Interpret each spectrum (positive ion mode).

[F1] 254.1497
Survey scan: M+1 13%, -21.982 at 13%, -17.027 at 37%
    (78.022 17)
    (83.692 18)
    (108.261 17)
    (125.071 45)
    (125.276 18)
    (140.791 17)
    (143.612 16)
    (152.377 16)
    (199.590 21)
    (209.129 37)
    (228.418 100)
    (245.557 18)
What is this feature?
Ion formula C12H20N3O3+; adduct and structure open. A better scan would help confirm this. Some main peaks are unassigned, so the spectrum may be mixed. Elutes at 7.6 min. Energy setting: 50.

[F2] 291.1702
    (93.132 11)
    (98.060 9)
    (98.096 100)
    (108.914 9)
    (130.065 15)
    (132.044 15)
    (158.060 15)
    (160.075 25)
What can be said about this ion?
Ion formula probably C16H23N2O3+. (p = 0.82) The spectrum may be mixed. Elutes at 8.3 min. Energy setting: 50.
Assigned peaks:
  98.060 C5H8NO+ (loss of C11H15NO2)
  98.096 C6H12N+ (loss of C10H11NO3)
  130.065 C9H8N+ (loss of C7H15NO3)
  132.044 C8H6NO+ (loss of C8H17NO2)
  158.060 C10H8NO+ (loss of C6H15NO2)
  160.075 C10H10NO+ (loss of C6H13NO2)
Structure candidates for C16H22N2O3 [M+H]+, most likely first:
  ethyl piperidinoacetylaminobenzoate, CCOC(=O)c1ccc(NC(=O)CN2CCCCC2)cc1, p=46%
  something else, p=54%

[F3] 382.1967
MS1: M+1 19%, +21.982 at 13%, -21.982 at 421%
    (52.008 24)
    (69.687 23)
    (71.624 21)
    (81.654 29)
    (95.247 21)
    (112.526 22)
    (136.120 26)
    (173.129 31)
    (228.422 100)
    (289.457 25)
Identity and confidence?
Ion formula C18H28N3O6+; adduct and structure open. A better scan would help confirm this. Some main peaks are unassigned, so the spectrum may be mixed. Elutes at 7.8 min. Energy setting: 50.

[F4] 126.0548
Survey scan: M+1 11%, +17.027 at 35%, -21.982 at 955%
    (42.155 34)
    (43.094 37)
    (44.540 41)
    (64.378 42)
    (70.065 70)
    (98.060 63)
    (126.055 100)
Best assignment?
Ion formula C6H8NO2+; adduct and structure open. Elutes at 7.6 min. Energy setting: 50.

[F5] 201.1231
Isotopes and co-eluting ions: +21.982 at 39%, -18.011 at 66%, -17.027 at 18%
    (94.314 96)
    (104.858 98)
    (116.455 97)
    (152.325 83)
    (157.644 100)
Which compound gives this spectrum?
Ion formula C9H17N2O3+; adduct and structure open. A better scan would help confirm this. Some main peaks are unassigned, so the spectrum may be mixed. Elutes at 8.1 min. Energy setting: 50.

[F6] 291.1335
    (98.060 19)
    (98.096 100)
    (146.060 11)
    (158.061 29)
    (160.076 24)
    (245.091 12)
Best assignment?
C15H19N2O4+; most likely C15H18N2O4 as [M+H]+. No structure assigned. (p = 0.82) The spectrum may be mixed. Elutes at 8.3 min. Energy setting: 50.
Assigned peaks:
  98.060 C5H8NO+ (loss of C10H11NO3)
  98.096 C6H12N+ (loss of C9H7NO4)
  146.060 C9H8NO+ (loss of C6H11NO3)
  158.061 C10H8NO+ (loss of C5H11NO3)
  160.076 C10H10NO+ (loss of C5H9NO3)
  245.091 C13H13N2O3+ (loss of C2H6O)

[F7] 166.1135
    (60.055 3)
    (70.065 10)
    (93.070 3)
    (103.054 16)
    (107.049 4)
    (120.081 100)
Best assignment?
Unknown. The spectrum may be mixed. Elutes at 7.8 min. Energy setting: 50.

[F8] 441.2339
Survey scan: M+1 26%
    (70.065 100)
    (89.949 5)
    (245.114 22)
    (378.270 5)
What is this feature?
Ion formula probably C20H33N4O7+. This ion alone may not settle the call. (p = 0.87). Elutes at 8.3 min. Energy setting: 50.
Assigned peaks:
  70.065 C4H8N+
  245.114 C10H17N2O5+ (loss of C10H16N2O2)

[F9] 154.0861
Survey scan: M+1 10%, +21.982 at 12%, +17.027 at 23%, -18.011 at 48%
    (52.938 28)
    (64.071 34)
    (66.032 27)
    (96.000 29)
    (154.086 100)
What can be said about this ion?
Ion formula probably C8H12NO2+. Some main peaks are unassigned, so the spectrum may be mixed. Elutes at 8.4 min. Energy setting: 50.

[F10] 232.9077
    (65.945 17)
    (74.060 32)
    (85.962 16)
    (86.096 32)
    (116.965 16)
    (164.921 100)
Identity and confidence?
No annotation. Elutes at 8.4 min. Energy setting: 50.

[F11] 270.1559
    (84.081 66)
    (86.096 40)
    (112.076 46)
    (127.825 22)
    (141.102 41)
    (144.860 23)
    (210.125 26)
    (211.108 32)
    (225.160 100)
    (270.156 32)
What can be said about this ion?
Ion formula probably C11H20N5O3+. (p = 0.51) The spectrum may be mixed. Elutes at 7.6 min. Energy setting: 50.
Assigned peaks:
  84.081 C5H10N+ (loss of C6H10N4O3)
  86.096 C5H12N+ (loss of C6H8N4O3)
  112.076 C6H10NO+ (loss of C5H10N4O2)
  141.102 C7H13N2O+ (loss of C4H7N3O2)
  211.108 C10H15N2O3+ (loss of CH5N3)
  270.156 C11H20N5O3+ precursor

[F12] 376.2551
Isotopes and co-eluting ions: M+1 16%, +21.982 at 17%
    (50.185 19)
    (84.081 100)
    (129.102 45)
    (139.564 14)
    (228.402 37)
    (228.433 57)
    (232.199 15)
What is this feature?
Ion formula probably C16H34N5O5+. (p = 0.62). Elutes at 7.6 min. Energy setting: 50.
Assigned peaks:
  84.081 C5H10N+
  129.102 C6H13N2O+
Structure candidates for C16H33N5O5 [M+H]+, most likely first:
  Lys-Lys-Thr, CC(O)C(NC(=O)C(CCCCN)NC(=O)C(N)CCCCN)C(=O)O, p=26%
  lysylthreonyllysine, CC(O)C(NC(=O)C(N)CCCCN)C(=O)NC(CCCCN)C(=O)O, p=12%
  threonyllysyllysine, CC(O)C(N)C(=O)NC(CCCCN)C(=O)NC(CCCCN)C(=O)O, p=8%
  something else, p=54%

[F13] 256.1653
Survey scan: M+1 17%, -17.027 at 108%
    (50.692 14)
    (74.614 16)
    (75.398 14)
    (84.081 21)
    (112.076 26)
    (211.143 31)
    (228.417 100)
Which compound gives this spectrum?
Ion formula probably C12H22N3O3+. Some main peaks are unassigned, so the spectrum may be mixed. Elutes at 7.9 min. Energy setting: 50.

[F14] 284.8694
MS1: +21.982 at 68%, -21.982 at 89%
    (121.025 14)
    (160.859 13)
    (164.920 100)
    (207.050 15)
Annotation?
Likely inorganic or metal-containing ion. (p = 0.65). Elutes at 8.4 min. Energy setting: 50.

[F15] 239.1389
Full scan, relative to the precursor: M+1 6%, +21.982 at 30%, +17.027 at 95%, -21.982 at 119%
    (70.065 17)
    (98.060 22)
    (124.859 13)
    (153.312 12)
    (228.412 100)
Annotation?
Ion formula probably C12H19N2O3+. Some main peaks are unassigned, so the spectrum may be mixed. Elutes at 8.3 min. Energy setting: 50.

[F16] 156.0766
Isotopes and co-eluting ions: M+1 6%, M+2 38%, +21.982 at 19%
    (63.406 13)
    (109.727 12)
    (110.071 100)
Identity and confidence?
Ion formula C6H10N3O2+; adduct and structure open. A better scan would help confirm this. (p = 0.97). Elutes at 8.4 min. Energy setting: 50.
Assigned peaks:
  110.071 C5H8N3+ (loss of CH2O2)

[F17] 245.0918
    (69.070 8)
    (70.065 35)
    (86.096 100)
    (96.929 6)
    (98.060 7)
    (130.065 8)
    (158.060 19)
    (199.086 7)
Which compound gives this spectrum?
Ion formula probably C13H13N2O3+. The spectrum may be mixed. Elutes at 8.3 min. Energy setting: 50.

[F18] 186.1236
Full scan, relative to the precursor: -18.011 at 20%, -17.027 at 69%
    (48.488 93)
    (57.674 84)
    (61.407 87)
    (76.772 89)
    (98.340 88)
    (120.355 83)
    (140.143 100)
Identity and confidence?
Ion formula C8H16N3O2+; adduct and structure open. A better scan would help confirm this. Some main peaks are unassigned, so the spectrum may be mixed. Elutes at 8.3 min. Energy setting: 50.

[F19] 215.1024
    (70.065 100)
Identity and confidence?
Ion formula probably C9H15N2O4+. (p = 0.82) The spectrum may be mixed. Elutes at 7.9 min. Energy setting: 50.
Assigned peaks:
  70.065 C4H8N+ (loss of C5H7NO4)
Structure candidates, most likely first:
  N2-Succinyl-ornithine, NCCCC(NC(=O)CCC(=O)O)C(=O)O as [M+H-H2O]+, p=9%
  CC(NC(=O)C1CCCN1C=O)C(=O)O as [M+H]+ (in silico), p=4%
  something else, p=87%

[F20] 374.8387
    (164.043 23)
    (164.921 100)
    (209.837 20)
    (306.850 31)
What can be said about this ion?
Likely inorganic or metal-containing ion. (p = 0.65). Elutes at 8.4 min. Energy setting: 50.

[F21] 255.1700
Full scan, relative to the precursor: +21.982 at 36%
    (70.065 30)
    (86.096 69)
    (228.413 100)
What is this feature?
Ion formula probably C13H23N2O3+. Some main peaks are unassigned, so the spectrum may be mixed. Elutes at 8.4 min. Energy setting: 50.

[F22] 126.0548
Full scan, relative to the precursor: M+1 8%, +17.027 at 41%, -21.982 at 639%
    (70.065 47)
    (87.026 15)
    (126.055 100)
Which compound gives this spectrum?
Ion formula C6H8NO2+; adduct and structure open. A better scan would help confirm this. (p = 0.98). Elutes at 8.3 min. Energy setting: 50.
Assigned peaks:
  70.065 C4H8N+ (loss of C2O2)
  126.055 C6H8NO2+ precursor

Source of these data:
Organism or sample type: Escherichia coli
Instrument: Thermo Orbitrap Exploris 240
Sample metadata: material: culture supernatant; strain: clinical isolate; dose: 4x MIC; time: 4 h
Title: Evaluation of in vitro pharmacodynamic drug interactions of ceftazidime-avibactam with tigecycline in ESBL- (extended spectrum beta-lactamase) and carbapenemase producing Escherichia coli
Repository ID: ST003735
